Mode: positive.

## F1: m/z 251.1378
163.0378 , 999 "C9H7O3+ caffeoyl acylium"
135.0427 , 307 "C8H7O2+ from *C=Cc1ccc(O)c(O)c1"
145.0269 , 178
117.0324 , 100 "C8H5O+ loss of C5H14N2O2"
164.0422 , 77
Call: Likely Caffeoyl putrescin, NCCCCNC(=O)C=Cc1ccc(O)c(O)c1 (C13H18N2O3, [M+H]+). Likely class: Cinnamic acids and derivatives. (p = 0.88). Elutes at 0.7 min.
Chance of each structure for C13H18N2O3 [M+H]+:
Caffeoyl putrescin, NCCCCNC(=O)C=Cc1ccc(O)c(O)c1: 0.88
something else: 0.12

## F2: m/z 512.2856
512.2855 , 999 "C26H42NO9+ (precursor)"
350.2318 , 249 "C20H32NO4+ loss of C6H10O5"
351.2361 , 64
332.2207 , 54 "C20H30NO3+ loss of C6H12O6"
247.1554 , 23
494.2730 , 18 "C26H40NO8+ loss of H2O"
333.2238 , 10
Call: C26H42NO9+; most likely C26H41NO9 as [M+H]+. No structure assigned. (p = 0.80). Elutes at 1.5 min.

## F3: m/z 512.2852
512.2855 , 999 "C26H42NO9+ (precursor)"
350.2318 , 261 "C20H32NO4+ loss of C6H10O5"
351.2354 , 61
332.2211 , 56 "C20H30NO3+ loss of C6H12O6"
494.2769 , 29 "C26H40NO8+ loss of H2O"
247.1560 , 25
333.2254 , 12
Call: C26H42NO9+; most likely C26H41NO9 as [M+H]+. No structure assigned. (p = 0.80). Elutes at 2.8 min.

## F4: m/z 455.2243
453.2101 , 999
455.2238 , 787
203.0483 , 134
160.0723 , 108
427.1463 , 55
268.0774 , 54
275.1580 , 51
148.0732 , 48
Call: Formula candidates: C21H36NaO9+ 0.22. Elutes at 2.8 min.

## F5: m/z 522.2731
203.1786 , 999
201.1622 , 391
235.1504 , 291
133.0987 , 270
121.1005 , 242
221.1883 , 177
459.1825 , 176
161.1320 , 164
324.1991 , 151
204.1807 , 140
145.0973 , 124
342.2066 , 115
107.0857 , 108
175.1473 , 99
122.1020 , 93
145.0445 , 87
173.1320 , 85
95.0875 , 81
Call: Mass differences fit C6H12O6 to 342.2066. Low-mass fragments fit 161.1320 C12H17+, 107.0857 C8H11+. Elutes at 3.2 min.

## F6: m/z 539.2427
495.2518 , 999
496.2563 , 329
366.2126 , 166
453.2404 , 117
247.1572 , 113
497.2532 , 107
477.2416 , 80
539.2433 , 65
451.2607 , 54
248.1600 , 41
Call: Mass differences fit CO2 to 495.2518, C3H2O3 to 453.2404. Elutes at 3.2 min.

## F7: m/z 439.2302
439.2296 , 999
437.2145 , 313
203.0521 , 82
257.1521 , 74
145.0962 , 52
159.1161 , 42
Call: Formula candidates: C21H36NaO8+ 0.19. Elutes at 3.2 min.

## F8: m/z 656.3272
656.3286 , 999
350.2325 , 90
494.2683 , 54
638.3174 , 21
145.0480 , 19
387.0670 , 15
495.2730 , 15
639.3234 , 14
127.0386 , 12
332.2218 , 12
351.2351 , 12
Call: Formula candidates: C43H46NO5+ 0.22. Mass differences fit H2O to 638.3174, C12H20O10 to 332.2218. Elutes at 3.3 min.

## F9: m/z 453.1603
127.0387 , 999 "C6H7O3+"
145.0470 , 324 "C6H9O4+"
109.0273 , 313 "C6H5O2+"
85.0293 , 164 "C4H5O2+"
213.0399 , 152 "C9H9O6+"
451.1903 , 152
201.1613 , 145 "C15H21+"
99.0449 , 136 "C5H7O2+"
219.1752 , 128 "C15H23O+"
231.0551 , 117
161.1318 , 110 "C12H17+"
105.0189 , 105 "C3H5O4+"
97.0302 , 98
193.0480 , 98 "C10H9O4+"
Call: C18H29O13+; most likely C18H28O13 as [M+H]+. No structure assigned. (p = 0.89). Elutes at 3.3 min.

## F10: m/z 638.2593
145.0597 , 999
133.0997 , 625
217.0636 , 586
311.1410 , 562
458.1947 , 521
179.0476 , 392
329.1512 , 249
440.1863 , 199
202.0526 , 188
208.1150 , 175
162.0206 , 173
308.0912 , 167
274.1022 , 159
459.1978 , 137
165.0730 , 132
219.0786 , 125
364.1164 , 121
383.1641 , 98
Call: Mass differences fit C6H12O6 to 458.1947. Elutes at 3.3 min.

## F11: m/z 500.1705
161.0587 , 999 "C10H9O2+"
193.0847 , 297 "C11H13O3+"
133.0644 , 239 "C9H9O+"
179.0463 , 143
161.1335 , 133 "C9H21S+"
162.0618 , 117
471.1852 , 110
455.1950 , 106
159.1162 , 105 "C12H15+"
105.0687 , 103 "C8H9+"
162.0212 , 103 "C5H8NO3S+"
219.1695 , 97 "C10H23N2O3+"
193.0487 , 95 "C10H9O4+"
217.1578 , 78 "C15H21O+"
235.1680 , 76 "C15H23O2+"
473.2000 , 70
219.0231 , 65
321.1527 , 65
Call: C21H30N3O9S+; most likely C21H29N3O9S as [M+H]+. No structure assigned. Likely class: Carboxylic acids and derivatives. A better scan would help confirm this. (p = 0.82). Elutes at 3.6 min.
Chance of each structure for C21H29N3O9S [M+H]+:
S-sinapylglutathione, COc1cc(C=CCSCC(NC(=O)CCC(N)C(=O)O)C(=O)NCC(=O)O)cc(OC)c1O: 0.34
sinapyl-glutathione, COc1cc(C=CCNC(CCC(=O)NC(CS)C(=O)NCC(=O)O)C(=O)O)cc(OC)c1O: 0.05
something else: 0.61

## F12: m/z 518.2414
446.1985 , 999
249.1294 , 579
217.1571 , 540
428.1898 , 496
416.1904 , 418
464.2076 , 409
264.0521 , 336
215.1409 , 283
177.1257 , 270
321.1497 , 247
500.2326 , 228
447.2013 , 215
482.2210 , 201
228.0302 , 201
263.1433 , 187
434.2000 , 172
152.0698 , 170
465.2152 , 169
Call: Formula candidates: C20H40NO14+ 0.72. If C20H40NO14+: fragment formulas: 500.2326 C20H38NO13+, 482.2210 C20H36NO12+, 465.2152 C17H37O14+, 464.2076 C20H34NO11+, 446.1985 C20H32NO10+, 434.2000 C19H32NO10+, 428.1898 C20H30NO9+, 416.1904 C19H30NO9+, 321.1497 C14H25O8+, 264.0521 C5H14NO11+, 263.1433 C19H19O+, 249.1294 C11H21O6+, 217.1571 C15H21O+, 215.1409 C15H19O+, 177.1257 C12H17O+, 152.0698 C8H10NO2+. Mass differences fit H2O to 500.2326, 2 H2O to 482.2210, 3 H2O to 464.2076. Elutes at 3.6 min.

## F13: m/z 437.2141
437.2139 , 999 "C21H34NaO8+ (precursor)"
236.0977 , 78
235.1670 , 65
227.0934 , 58
177.1262 , 45 "C12H17O+"
309.1365 , 27
351.1483 , 20
435.2055 , 19
203.0513 , 19 "C6H12NaO6+"
219.0169 , 16
333.1378 , 16
434.7102 , 15
327.1486 , 15
253.1770 , 13
178.1299 , 12
177.0029 , 12 "C5H5O7+"
201.1604 , 12
219.1741 , 11 "C15H23O+"
Call: C21H34NaO8+; most likely C21H34O8 as [M+Na]+. No structure assigned. Another ion of the same compound would help confirm this. (p = 0.90). Elutes at 3.7 min.

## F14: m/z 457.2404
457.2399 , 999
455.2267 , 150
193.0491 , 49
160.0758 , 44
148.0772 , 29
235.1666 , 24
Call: Tentative composition C21H38NaO9+. A better scan would help confirm this. Elutes at 3.8 min.

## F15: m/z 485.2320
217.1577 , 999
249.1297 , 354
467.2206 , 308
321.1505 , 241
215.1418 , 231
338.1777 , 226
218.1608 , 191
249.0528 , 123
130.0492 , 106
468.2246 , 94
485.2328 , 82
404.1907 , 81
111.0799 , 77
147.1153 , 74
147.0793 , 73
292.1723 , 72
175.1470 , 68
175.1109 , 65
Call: Formula candidates: C19H37N2O12+ 0.26. Mass differences fit H2O to 467.2206. Elutes at 3.8 min.

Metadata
Source given for the study: food metagenome
MS platform: maXis
Preparation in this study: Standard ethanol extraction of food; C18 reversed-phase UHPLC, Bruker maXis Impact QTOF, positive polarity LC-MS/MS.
Material: Grapefruit_raw
Extract: ethanol
Method: C18 UHPLC, positive mode, maXis Impact
Project: GFOP - Food - plate26 fruit/veg mixed
MassIVE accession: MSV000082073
